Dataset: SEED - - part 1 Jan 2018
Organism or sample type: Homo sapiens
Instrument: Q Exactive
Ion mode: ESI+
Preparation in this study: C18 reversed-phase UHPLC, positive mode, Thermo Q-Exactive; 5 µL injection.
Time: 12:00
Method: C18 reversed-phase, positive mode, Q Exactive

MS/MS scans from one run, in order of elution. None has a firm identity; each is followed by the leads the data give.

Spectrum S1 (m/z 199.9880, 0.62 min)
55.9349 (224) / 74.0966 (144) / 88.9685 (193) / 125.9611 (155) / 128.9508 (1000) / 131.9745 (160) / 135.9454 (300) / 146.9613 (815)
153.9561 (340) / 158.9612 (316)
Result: Reads as inorganic or metal-containing ion.

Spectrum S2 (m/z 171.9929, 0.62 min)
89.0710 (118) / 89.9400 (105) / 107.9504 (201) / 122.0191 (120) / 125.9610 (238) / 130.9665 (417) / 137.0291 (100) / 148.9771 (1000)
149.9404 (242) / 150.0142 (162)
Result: Reads as inorganic or metal-containing ion.

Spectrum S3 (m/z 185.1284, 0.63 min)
84.9598 (166) / 98.0601 (67) <C5H8NO+ (loss of C4H9NO)> / 100.0757 (70) <C5H10NO+ (loss of C4H7NO)> / 102.9703 (45) / 125.1074 (265) <C7H13N2+ (loss of C2H4O2)> / 126.0914 (1000) <C7H12NO+ (loss of C2H5NO)> / 127.0947 (42) / 143.1180 (130) <C7H15N2O+ (loss of C2H2O)>
162.0075 (47) / 185.1286 (190) <C9H17N2O2+ (precursor)>
Result: [M+H]+ of C9H16N2O2; best candidate, uncertain: N-[3-(2-oxopyrrolidin-1-yl)propyl]acetamide, CC(=O)NCCCN1CCCC1=O.
Candidates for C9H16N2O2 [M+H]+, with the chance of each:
N-[3-(2-oxopyrrolidin-1-yl)propyl]acetamide, CC(=O)NCCCN1CCCC1=O: 0.51
something else: 0.49

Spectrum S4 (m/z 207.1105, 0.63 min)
57.0340 (24) <C3H5O+ (loss of C6H11N2NaO)> / 84.9599 (100) / 87.0440 (49) <C4H7O2+ (loss of C5H9N2Na)> / 101.0598 (263) <C5H9O2+ (loss of C4H7N2Na)> / 102.9702 (21) / 125.9874 (16) / 143.9969 (31) / 174.9847 (12)
184.9689 (62) / 207.1106 (1000) <C9H16N2NaO2+ (precursor)>
Result: C9H16N2NaO2+; most likely C9H16N2O2 as [M+Na]+. No structure assigned. Another ion of the same compound would help confirm this.

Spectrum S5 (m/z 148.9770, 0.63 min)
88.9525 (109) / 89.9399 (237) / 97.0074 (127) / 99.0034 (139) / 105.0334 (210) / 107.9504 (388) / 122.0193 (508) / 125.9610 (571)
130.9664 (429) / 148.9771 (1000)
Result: Reads as inorganic or metal-containing ion.

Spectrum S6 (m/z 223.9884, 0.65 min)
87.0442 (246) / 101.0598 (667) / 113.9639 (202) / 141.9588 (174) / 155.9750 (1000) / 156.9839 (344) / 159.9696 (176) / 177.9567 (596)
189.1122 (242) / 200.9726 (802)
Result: Reads as inorganic or metal-containing ion.

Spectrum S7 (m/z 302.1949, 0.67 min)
62.0603 (30) / 70.0656 (72) <C4H8N+> / 87.9762 (29) / 102.0914 (1000) <C5H12NO+> / 121.8316 (30) / 123.1168 (241) <C9H15+ (loss of C6H13NO5)> / 245.0984 (31) / 261.1634 (34)
282.9111 (37) / 302.1957 (553) <C15H28NO5+ (precursor)>
Result: [M+H]+ of C15H27NO5; best candidate, uncertain: CC1(C)CC(OC(=O)CCC(=O)O)CC(C)(C)N1CCO.
Candidates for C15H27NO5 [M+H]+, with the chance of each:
CC1(C)CC(OC(=O)CCC(=O)O)CC(C)(C)N1CCO: 0.62
CC1(C)CC(O)CC(C)(C)N1CCOC(=O)CCC(=O)O: 0.05
CCON1C(C)(C)CC(OC(=O)CCC(=O)O)CC1(C)C: 0.04
CC(O)N1C(C)(C)CC(OC(=O)CCC(=O)O)CC1(C)C: 0.03
something else: 0.26

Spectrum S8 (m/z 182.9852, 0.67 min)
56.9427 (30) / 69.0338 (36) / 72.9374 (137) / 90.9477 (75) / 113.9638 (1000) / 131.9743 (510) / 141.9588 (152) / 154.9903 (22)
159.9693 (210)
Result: Reads as inorganic or metal-containing ion.

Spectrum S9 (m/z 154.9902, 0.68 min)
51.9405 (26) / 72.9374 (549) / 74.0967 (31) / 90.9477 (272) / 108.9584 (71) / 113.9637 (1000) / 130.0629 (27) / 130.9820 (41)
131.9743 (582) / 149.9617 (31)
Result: Reads as inorganic or metal-containing ion.

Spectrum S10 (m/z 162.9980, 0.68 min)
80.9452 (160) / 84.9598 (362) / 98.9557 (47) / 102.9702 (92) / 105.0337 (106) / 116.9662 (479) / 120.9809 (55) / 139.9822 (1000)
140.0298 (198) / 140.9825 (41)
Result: Reads as inorganic or metal-containing ion. This scan alone may not settle the call.

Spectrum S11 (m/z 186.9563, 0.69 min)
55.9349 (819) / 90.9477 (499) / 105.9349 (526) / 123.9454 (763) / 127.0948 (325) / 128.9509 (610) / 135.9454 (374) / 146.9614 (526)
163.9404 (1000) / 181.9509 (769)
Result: Reads as inorganic or metal-containing ion.

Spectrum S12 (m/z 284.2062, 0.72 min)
89.0597 (878) <C4H9O2+ (loss of C8H21NO4)> / 107.0702 (21) / 133.0859 (720) <C6H13O3+ (loss of C6H17NO3)> / 151.0966 (71) <C6H15O4+ (loss of C6H15NO2)> / 177.1127 (98) / 195.1221 (48) <C8H19O5+ (loss of C4H11NO)> / 239.1488 (1000) <C10H23O6+ (loss of C2H7N)> / 240.1518 (66)
Result: [M+NH4]+ of C12H26O6; best candidate, uncertain: 3,6,9,12,15-Pentaoxaheptadecan-1-ol, CCOCCOCCOCCOCCOCCO. Likely class: Organooxygen compounds.
Candidates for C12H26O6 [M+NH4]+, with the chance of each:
3,6,9,12,15-Pentaoxaheptadecan-1-ol, CCOCCOCCOCCOCCOCCO: 0.55
something else: 0.45

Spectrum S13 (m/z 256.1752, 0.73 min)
89.0598 (1000) <C4H9O2+ (loss of C6H17NO4)> / 107.0702 (28) / 133.0859 (586) <C6H13O3+ (loss of C4H13NO3)> / 140.0681 (36) / 151.0968 (60) <C6H15O4+ (loss of C4H11NO2)> / 177.1122 (79) <C8H17O4+ (loss of C2H9NO2)> / 195.1223 (30) / 232.9284 (28)
239.1489 (489) <C10H23O6+ (loss of NH3)> / 240.1517 (48)
Result: Likely pentaethylene glycol, OCCOCCOCCOCCOCCO or a close isomer (C10H22O6, [M+NH4]+). Likely class: Organooxygen compounds.
Candidates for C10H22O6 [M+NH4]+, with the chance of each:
pentaethylene glycol, OCCOCCOCCOCCOCCO: 0.46
something else: 0.54

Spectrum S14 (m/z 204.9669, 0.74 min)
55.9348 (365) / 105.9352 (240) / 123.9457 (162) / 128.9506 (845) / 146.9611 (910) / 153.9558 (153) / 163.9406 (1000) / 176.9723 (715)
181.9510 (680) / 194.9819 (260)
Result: Reads as inorganic or metal-containing ion.

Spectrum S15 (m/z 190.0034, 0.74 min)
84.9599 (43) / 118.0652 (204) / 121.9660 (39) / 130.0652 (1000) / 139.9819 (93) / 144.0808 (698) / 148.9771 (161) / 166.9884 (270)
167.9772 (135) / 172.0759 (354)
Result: Reads as inorganic or metal-containing ion. This scan alone may not settle the call.
